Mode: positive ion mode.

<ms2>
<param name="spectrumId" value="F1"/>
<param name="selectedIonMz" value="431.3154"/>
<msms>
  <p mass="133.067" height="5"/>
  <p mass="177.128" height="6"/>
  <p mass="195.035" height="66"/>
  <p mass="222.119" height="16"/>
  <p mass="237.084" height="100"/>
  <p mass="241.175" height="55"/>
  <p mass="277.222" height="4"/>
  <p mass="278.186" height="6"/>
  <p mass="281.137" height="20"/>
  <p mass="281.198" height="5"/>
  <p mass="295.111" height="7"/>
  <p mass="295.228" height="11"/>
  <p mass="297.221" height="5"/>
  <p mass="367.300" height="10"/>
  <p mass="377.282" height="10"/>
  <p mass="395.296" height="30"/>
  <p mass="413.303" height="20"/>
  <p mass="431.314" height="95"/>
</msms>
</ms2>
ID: Ion formula probably C27H43O4+. Much of the strong signal is not assigned to this ion. Retention time: 0.8 min.

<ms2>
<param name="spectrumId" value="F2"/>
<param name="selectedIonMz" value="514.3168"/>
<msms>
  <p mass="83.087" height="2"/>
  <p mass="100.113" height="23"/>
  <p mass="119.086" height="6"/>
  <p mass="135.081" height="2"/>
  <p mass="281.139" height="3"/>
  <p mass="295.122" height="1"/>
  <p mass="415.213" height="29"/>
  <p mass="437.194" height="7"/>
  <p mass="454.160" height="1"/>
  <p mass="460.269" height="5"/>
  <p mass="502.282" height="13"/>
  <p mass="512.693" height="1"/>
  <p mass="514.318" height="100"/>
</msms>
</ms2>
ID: By mass alone: 119.086 C9H11+, 100.113 C6H14N+. Retention time: 0.8 min.

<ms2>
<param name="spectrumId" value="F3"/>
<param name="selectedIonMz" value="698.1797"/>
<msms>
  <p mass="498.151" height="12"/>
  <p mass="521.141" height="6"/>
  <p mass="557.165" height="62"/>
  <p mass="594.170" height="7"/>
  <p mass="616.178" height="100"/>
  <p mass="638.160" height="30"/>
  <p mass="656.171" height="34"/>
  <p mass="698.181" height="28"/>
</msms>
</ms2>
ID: Mass differences fit C2H2O to 656.171, C2H4O2 to 638.160. Retention time: 0.8 min.

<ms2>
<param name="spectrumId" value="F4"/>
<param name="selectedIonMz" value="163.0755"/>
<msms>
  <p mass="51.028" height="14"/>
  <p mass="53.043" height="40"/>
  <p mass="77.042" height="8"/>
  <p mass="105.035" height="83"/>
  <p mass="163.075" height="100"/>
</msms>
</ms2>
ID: Ion C10H11O2+, likely [M+H]+ of C10H10O2; structure open. A better scan would help confirm this. Retention time: 0.9 min.
Peak assignments: 105.035 C7H5O+ (C3H6O lost); 163.075 C10H11O2+ (precursor)
Structure candidates for C10H10O2 [M+H]+, most likely first: Benzoylacetone, CC(=O)CC(=O)c1ccccc1 (0.17); cyclopropyl benzoate, O=C(OC1CC1)c1ccccc1 (0.11); 5-hex-2-ynylidenefuran-2-one, CCCC#CC=C1C=CC(=O)O1 (0.05); Allyl benzoate, C=CCOC(=O)c1ccccc1 (0.04); prop-1-en-2-yl benzoate, C=C(C)OC(=O)c1ccccc1 (0.04); not listed (0.59)

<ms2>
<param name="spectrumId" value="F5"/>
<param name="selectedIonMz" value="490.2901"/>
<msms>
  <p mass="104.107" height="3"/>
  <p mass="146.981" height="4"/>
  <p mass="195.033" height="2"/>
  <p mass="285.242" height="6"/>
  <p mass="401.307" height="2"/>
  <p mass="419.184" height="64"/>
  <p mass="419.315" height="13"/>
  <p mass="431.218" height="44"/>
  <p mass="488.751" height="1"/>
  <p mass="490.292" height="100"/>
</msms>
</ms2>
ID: Ion formula probably C22H46NNaO7P+. Retention time: 1.0 min.

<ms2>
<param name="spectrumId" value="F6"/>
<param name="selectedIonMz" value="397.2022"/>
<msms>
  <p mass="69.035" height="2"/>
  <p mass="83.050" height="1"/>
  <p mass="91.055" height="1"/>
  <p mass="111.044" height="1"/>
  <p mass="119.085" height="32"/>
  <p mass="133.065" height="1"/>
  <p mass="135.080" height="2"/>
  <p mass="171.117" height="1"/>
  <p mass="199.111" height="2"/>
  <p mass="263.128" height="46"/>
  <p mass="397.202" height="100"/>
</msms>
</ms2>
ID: The ion is C24H29O5+. Retention time: 1.1 min.
Peak assignments: 119.085 C9H11+; 135.080 C9H11O+; 263.128 C15H19O4+; 397.202 C24H29O5+ (precursor)
Structure candidates for C24H30O6 [M+H-H2O]+, most likely first: Dimethyldibenzylidene sorbitol, Cc1ccc(C2OC3COC(c4ccc(C)c(C)c4)OC3C(C(O)CO)O2)cc1C (0.21); Cc1ccc(C)c(C2OC3COC(c4cc(C)ccc4C)OC3C(C(O)CO)O2)c1 (0.04); not listed (0.75)

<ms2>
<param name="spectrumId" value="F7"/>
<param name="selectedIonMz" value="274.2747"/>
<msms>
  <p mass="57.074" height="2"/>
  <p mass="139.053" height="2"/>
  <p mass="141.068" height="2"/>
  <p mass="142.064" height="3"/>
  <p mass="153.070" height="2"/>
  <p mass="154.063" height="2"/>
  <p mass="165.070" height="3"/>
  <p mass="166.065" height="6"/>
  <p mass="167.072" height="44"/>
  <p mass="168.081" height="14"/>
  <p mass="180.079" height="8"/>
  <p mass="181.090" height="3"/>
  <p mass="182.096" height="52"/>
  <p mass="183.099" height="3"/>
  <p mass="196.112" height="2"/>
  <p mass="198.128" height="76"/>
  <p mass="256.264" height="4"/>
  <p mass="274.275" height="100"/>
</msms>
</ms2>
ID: Ion formula probably C16H36NO2+. The call may need more than this one scan. Much of the strong signal is not assigned to this ion. Retention time: 1.1 min.

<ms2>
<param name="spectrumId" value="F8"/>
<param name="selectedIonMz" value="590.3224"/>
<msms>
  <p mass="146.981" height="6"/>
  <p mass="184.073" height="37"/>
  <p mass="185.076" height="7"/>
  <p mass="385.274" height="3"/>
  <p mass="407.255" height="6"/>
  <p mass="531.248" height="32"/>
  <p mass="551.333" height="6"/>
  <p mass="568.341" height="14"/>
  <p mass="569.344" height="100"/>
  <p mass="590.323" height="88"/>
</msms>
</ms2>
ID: Ion formula probably C30H50NNaO7P+. Retention time: 1.2 min.

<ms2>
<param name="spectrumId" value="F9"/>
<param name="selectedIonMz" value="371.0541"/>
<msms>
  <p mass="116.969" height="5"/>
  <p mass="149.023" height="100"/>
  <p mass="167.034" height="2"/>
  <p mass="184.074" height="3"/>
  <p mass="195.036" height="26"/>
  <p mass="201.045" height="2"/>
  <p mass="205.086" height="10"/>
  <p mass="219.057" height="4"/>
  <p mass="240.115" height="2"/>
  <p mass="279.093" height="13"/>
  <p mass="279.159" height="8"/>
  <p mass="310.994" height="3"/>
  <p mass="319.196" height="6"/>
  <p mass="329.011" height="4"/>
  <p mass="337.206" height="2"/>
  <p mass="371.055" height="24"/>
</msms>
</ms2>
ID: Reads as metal adduct ion. A better scan would help confirm this. Retention time: 1.2 min.

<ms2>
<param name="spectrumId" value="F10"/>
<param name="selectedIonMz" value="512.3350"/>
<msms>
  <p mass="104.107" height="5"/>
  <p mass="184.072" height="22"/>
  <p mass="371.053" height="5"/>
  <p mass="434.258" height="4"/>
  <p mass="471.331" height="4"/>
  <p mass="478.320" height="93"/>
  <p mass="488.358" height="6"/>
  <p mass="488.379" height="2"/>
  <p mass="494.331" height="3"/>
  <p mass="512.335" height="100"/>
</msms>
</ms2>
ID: The ion is C24H51NO8P+. A better scan would help confirm this. Retention time: 1.2 min.

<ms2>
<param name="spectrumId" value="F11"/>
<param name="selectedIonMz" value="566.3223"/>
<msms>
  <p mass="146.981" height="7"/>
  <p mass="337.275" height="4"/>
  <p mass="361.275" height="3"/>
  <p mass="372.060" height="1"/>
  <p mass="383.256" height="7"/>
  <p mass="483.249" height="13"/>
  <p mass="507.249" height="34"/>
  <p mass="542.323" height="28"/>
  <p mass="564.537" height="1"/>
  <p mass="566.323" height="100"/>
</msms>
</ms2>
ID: Ion C28H50NNaO7P+, likely [M+Na]+ of C28H50NO7P; structure open. Retention time: 1.2 min.
Peak assignments: 146.981 C2H5NaO4P+; 337.275 C21H37O3+; 361.275 C23H37O3+; 507.249 C25H41NaO7P+ (C3H9N lost); 566.323 C28H50NNaO7P+ (precursor)

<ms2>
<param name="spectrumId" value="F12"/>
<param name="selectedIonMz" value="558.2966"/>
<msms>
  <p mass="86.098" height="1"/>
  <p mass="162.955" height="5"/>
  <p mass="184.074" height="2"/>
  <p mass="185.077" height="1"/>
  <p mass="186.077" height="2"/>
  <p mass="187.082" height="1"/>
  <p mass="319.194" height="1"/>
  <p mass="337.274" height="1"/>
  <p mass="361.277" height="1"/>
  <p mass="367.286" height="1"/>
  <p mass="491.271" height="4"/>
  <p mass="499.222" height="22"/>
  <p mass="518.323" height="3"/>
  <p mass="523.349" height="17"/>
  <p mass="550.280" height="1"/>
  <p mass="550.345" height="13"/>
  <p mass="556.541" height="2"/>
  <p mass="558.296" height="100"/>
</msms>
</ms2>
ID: Ion formula probably C26H50KNO7P+. This ion alone may not settle the call. Retention time: 1.2 min.

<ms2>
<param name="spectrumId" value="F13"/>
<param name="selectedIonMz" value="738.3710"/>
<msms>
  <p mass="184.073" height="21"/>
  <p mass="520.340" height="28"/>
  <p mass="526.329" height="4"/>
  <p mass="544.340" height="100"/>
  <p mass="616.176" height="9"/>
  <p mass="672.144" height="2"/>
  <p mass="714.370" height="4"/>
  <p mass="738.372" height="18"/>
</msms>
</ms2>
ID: Candidate ion formulas, none certain: C37H56NO14+, score 0.28. Retention time: 1.2 min.

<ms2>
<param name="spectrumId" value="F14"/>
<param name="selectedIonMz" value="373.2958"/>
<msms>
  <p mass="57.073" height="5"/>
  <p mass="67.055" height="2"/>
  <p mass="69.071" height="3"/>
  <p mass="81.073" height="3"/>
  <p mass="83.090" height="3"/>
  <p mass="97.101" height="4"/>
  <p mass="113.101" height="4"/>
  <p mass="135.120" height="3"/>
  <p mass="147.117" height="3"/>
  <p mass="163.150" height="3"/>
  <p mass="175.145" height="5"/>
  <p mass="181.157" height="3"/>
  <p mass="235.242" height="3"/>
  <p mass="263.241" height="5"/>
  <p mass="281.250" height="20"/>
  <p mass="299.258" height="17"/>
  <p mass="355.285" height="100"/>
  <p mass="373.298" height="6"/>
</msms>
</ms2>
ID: The ion is C21H41O5+. A better scan would help confirm this. Retention time: 1.3 min.
Peak assignments: 299.258 C18H35O3+ (C3H6O2 lost); 355.285 C21H39O4+ (H2O lost); 373.298 C21H41O5+ (precursor)

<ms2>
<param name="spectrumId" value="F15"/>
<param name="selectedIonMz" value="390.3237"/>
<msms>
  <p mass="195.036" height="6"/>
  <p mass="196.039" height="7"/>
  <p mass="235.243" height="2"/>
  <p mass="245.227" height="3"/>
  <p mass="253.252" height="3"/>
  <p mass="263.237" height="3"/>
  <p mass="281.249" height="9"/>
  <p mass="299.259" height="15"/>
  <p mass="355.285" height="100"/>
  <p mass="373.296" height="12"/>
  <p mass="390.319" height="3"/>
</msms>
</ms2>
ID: Ion C21H44NO5+, likely [M+NH4]+ of C21H40O5; structure open. Retention time: 1.3 min.
Peak assignments: 281.249 C18H33O2+; 299.259 C18H35O3+ (C3H9NO2 lost); 355.285 C21H39O4+ (H2O + NH3 lost); 373.296 C21H41O5+ (NH3 lost); 390.319 C21H44NO5+ (precursor)

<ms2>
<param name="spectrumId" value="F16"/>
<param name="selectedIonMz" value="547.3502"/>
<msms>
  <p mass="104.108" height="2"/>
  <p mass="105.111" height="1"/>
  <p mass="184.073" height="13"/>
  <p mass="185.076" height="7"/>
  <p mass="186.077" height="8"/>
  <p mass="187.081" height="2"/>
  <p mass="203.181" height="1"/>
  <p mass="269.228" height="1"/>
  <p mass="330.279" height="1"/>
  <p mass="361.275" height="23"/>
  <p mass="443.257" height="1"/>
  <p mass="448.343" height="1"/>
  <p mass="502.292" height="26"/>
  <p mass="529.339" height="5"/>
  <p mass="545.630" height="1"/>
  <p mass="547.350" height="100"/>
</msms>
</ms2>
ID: Mass differences fit H2O to 529.339, C2H7N to 502.292. Candidate ion formulas, none certain: C27H52N2O7P+, score 0.46; C29H47N4O6+, score 0.45. Retention time: 1.3 min.

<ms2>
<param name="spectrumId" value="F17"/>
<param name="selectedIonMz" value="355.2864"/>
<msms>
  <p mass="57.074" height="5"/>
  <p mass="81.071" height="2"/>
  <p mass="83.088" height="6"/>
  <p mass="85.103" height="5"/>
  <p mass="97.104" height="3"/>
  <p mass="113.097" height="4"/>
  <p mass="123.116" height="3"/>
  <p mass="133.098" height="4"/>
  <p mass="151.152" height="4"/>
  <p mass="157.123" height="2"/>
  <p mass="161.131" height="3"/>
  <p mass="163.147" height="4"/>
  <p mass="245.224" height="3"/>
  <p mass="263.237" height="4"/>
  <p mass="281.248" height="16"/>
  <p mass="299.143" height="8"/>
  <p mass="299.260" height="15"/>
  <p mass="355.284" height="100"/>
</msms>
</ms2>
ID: Ion formula probably C21H39O4+. This ion alone may not settle the call. Retention time: 1.3 min.

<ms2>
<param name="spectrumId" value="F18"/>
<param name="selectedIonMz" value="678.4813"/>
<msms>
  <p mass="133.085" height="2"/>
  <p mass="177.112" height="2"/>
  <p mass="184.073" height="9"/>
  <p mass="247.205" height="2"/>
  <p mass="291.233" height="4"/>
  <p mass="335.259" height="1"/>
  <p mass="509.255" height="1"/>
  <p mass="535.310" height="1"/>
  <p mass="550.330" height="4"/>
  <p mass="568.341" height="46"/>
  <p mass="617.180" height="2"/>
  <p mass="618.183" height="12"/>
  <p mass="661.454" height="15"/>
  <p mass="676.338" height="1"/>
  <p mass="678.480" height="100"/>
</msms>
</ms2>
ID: Ion formula probably C35H68NO11+. A better scan would help confirm this. Retention time: 1.3 min.

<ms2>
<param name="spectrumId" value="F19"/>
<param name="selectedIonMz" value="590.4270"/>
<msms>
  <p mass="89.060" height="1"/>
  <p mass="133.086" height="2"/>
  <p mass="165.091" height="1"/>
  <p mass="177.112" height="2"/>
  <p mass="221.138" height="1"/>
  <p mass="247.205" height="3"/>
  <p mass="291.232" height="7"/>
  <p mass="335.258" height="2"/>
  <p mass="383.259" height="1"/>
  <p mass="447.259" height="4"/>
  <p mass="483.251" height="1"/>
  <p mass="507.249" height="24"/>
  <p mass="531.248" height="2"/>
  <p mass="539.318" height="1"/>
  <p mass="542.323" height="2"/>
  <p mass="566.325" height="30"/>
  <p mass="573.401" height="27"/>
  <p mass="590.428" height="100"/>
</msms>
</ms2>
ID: The ion is C31H60NO9+. A better scan would help confirm this. Retention time: 1.4 min.

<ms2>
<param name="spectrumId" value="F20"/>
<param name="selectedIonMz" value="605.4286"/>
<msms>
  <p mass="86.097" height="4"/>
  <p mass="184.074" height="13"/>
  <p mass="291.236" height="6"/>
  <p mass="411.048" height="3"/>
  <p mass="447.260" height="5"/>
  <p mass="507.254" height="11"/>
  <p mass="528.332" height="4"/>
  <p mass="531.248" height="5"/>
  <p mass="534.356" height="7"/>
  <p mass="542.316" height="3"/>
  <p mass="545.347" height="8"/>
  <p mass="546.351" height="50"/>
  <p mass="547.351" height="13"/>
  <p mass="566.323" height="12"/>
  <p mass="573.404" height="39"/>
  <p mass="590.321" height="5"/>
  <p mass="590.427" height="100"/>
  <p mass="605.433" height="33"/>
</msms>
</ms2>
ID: Ion formula probably C31H62N2O7P+. A better scan would help confirm this. Retention time: 1.4 min.

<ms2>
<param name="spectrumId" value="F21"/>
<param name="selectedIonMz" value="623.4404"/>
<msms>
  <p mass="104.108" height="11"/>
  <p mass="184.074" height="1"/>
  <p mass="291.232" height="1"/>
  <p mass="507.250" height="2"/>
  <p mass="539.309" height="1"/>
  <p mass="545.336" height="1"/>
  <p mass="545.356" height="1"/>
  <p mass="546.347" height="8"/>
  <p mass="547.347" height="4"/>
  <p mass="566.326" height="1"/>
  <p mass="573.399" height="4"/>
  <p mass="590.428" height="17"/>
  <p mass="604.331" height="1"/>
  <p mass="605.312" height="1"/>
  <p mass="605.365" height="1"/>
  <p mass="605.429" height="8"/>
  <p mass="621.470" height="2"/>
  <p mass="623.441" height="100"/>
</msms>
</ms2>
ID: Mass differences fit H2O to 605.429. By mass alone: 104.108 C5H14NO+. Often a marker: 104.108 (choline); isomers are possible. Retention time: 1.4 min.

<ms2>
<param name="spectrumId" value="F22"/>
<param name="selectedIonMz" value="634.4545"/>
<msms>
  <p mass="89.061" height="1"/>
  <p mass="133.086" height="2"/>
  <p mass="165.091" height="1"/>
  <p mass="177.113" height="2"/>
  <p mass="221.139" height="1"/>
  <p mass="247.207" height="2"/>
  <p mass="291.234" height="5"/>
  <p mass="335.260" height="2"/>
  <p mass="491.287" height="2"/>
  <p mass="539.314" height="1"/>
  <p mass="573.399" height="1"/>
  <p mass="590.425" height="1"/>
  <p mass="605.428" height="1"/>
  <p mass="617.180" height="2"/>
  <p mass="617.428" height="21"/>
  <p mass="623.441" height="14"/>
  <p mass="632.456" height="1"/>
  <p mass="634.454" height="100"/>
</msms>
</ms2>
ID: Tentatively Nonoxynol-9, CCCCCCCCCc1ccc(OCCOCCOCCOCCOCCOCCOCCOCCOCCO)cc1 (C33H60O10, [M+NH4]+). Likely class: Phenol ethers. Retention time: 1.4 min.
Peak assignments: 133.086 C6H13O3+; 165.091 C10H13O2+; 177.113 C8H17O4+; 247.207 C17H27O+; 291.234 C19H31O2+; 335.260 C21H35O3+; 491.287 C24H43O10+; 573.399 C31H57O9+ (C2H7NO lost); 590.425 C31H60NO9+ (C2H4O lost); 617.428 C33H61O10+ (NH3 lost); 634.454 C33H64NO10+ (precursor)
Structure candidates for C33H60O10 [M+NH4]+, most likely first: Nonoxynol-9, CCCCCCCCCc1ccc(OCCOCCOCCOCCOCCOCCOCCOCCOCCO)cc1 (0.61); CCC(C)CCC(CC)c1ccc(OCCOCCOCCOCCOCCOCCOCCOCCOCCO)cc1 (0.07); CCC(C)CC(C)(CC)c1ccc(OCCOCCOCCOCCOCCOCCOCCOCCOCCO)cc1 (0.06); CCCCCCC(C)(C)c1ccc(OCCOCCOCCOCCOCCOCCOCCOCCOCCO)cc1 (0.04); not listed (0.22)

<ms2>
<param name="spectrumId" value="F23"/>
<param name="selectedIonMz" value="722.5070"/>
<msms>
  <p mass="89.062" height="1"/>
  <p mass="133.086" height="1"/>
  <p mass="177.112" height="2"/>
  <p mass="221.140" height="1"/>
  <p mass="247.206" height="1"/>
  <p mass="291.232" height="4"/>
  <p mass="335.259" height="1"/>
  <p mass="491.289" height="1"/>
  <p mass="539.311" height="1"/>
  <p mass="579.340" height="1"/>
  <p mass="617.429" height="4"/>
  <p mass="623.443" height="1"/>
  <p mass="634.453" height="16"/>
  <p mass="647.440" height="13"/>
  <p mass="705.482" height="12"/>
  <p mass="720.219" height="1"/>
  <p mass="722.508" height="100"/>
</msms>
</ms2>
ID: Ion formula probably C37H72NO12+. A better scan would help confirm this. Retention time: 1.4 min.
Peak assignments: 133.086 C6H13O3+; 177.112 C8H17O4+; 221.140 C10H21O5+; 247.206 C17H27O+; 291.232 C19H31O2+; 335.259 C21H35O3+; 617.429 C33H61O10+; 634.453 C33H64NO10+ (C4H8O2 lost); 647.440 C34H63O11+ (C3H9NO lost); 705.482 C37H69O12+ (NH3 lost); 722.508 C37H72NO12+ (precursor)

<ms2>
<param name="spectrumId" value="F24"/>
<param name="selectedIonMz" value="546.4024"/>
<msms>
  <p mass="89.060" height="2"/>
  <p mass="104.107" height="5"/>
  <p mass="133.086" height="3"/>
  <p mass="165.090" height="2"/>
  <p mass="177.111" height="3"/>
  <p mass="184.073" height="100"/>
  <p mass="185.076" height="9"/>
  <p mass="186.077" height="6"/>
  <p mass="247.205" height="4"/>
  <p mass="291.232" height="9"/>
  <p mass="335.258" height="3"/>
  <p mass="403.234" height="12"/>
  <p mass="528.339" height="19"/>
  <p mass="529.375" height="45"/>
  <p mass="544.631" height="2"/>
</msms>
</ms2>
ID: Mass differences fit NH3 to 529.375. By mass alone: 104.107 C5H14NO+. Retention time: 1.4 min.

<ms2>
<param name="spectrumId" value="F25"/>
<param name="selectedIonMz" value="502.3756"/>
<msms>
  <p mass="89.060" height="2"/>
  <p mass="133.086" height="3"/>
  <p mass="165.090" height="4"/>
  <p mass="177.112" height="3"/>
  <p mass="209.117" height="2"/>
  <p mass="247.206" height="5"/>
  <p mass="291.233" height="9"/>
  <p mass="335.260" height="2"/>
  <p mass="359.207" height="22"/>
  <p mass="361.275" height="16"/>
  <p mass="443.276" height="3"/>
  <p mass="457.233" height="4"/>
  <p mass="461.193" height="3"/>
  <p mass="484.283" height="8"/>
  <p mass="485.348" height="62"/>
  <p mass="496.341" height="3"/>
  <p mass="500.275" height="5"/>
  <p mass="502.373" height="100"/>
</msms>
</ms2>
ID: Ion C27H52NO7+, likely [M+NH4]+ of C27H48O7; structure open. Retention time: 1.4 min.
Peak assignments: 165.090 C10H13O2+; 247.206 C17H27O+; 359.207 C18H31O7+; 485.348 C27H49O7+ (NH3 lost); 502.373 C27H52NO7+ (precursor)
Structure candidates for C27H48O7 [M+NH4]+, most likely first: CCCCCCC(C)(C)c1ccc(OCCOCCOCCOCCOCCOCCO)cc1 (0.13); CCCCCCCCCc1ccc(OCCOCCOCCOCCOCCOCCO)cc1 (0.12); not listed (0.75)

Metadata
Species: Mus musculus
This injection: treatment: Mediterranean diet (maternal); material: plasma; time: 10.4 months of age; method: QTOF positive mode
Project: Metabolomics Workbench ST000779 - GNPS - Lipidomics pilot project for mice exposure to bisphenol A and high fat diets
Accession: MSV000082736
